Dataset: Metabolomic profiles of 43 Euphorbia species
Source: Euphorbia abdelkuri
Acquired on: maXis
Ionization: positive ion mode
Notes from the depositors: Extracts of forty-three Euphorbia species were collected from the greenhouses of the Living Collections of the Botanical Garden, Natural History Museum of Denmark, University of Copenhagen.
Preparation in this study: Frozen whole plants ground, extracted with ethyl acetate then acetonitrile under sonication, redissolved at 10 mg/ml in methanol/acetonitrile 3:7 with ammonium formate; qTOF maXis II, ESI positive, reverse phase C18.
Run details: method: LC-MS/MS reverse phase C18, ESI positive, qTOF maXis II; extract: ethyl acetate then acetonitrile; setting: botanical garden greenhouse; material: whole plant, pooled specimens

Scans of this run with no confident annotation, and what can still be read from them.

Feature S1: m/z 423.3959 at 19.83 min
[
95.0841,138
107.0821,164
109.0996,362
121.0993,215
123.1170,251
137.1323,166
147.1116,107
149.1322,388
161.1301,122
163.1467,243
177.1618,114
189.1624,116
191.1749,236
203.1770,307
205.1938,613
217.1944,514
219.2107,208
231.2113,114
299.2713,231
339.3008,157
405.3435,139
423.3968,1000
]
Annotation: Ion formula probably C31H51+. Confidence 0.80.
Peaks: 95.0841 = C7H11+ | 109.0996 = C8H13+ | 123.1170 = C9H15+ | 137.1323 = C10H17+ | 163.1467 = C12H19+ | 177.1618 = C13H21+ | 189.1624 = C14H21+ | 205.1938 = C15H25+ | 217.1944 = C16H25+ | 299.2713 = C22H35+ (C9H16 lost) | 339.3008 = C25H39+ (C6H12 lost) | 423.3968 = precursor

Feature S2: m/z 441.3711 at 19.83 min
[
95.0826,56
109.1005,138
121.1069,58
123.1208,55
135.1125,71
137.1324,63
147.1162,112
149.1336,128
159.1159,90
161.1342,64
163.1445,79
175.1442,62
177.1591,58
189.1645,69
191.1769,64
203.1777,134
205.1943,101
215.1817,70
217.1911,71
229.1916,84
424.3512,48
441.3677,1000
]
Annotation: Ion formula C30H49O2+; adduct and structure open.

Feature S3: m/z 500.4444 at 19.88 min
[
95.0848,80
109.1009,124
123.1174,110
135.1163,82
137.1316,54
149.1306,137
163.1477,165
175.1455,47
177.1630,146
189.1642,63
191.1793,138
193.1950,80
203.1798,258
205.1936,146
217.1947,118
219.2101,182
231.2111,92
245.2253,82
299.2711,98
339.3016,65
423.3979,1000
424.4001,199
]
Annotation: Low-mass fragments fit 163.1477 C12H19+, 137.1316 C10H17+, 135.1163 C10H15+, 109.1009 C8H13+, 95.0848 C7H11+. No formula scored well. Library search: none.

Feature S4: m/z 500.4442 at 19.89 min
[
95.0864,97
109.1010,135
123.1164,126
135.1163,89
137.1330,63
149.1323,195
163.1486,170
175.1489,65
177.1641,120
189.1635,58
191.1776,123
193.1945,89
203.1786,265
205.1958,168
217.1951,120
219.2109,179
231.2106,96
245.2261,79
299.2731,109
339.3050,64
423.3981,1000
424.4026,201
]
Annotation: Low-mass fragments fit 135.1163 C10H15+, 123.1164 C9H15+, 109.1010 C8H13+. No formula scored well. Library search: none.

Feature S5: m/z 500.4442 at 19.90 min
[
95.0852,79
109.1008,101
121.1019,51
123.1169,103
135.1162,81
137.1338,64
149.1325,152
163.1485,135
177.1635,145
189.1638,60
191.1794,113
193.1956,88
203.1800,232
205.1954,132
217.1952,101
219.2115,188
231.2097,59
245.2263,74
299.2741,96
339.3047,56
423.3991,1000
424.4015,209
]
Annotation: Low-mass fragments fit 135.1162 C10H15+, 109.1008 C8H13+, 95.0852 C7H11+. No formula scored well. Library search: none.

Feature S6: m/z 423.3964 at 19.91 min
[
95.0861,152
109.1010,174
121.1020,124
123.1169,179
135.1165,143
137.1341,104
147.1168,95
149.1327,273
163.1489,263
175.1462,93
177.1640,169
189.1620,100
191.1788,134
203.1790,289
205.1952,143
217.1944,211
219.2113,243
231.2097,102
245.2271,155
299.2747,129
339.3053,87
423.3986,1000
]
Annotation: Low-mass fragments fit 135.1165 C10H15+, 109.1010 C8H13+. No formula scored well. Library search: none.

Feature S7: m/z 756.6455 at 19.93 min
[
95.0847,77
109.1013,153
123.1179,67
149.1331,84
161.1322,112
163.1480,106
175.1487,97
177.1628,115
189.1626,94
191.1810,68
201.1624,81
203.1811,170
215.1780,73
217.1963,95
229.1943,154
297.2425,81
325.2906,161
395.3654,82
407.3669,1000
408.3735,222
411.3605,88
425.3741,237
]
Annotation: Ion C48H86NO5+, likely [M+NH4]+ of C48H82O5; structure open.

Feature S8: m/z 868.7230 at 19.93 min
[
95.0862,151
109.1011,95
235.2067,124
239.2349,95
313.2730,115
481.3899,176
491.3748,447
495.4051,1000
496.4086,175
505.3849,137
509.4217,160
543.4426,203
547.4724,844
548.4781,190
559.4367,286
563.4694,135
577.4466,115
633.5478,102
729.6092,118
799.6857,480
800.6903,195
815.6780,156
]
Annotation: Low-mass fragments fit 109.1011 C8H13+. No formula scored well. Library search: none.

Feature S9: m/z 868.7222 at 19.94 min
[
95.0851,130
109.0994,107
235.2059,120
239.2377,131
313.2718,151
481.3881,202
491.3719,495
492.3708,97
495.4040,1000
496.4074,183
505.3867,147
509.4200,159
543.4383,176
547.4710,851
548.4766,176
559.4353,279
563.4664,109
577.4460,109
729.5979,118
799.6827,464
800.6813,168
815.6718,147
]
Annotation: Low-mass fragments fit 95.0851 C7H11+. No formula scored well. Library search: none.

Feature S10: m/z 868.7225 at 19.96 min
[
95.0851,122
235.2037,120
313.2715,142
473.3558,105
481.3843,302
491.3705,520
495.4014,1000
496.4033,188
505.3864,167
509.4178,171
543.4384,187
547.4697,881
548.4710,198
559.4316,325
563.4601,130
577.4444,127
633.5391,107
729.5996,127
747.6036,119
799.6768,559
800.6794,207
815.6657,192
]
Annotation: Low-mass fragments fit 95.0851 C7H11+. No formula scored well. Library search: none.

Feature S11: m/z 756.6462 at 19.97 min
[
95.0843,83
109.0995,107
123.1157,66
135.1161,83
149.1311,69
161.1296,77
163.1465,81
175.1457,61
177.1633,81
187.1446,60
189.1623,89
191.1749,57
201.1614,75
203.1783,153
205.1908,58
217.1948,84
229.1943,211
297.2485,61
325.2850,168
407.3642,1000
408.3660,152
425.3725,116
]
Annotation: Ion C48H86NO5+, likely [M+NH4]+ of C48H82O5; structure open. Confidence 0.81.
Peaks: 95.0843 = C7H11+ | 109.0995 = C8H13+ | 123.1157 = C9H15+ | 135.1161 = C10H15+ | 163.1465 = C12H19+ | 177.1633 = C13H21+ | 189.1623 = C14H21+ | 203.1783 = C15H23+ | 229.1943 = C17H25+ | 407.3642 = C30H47+
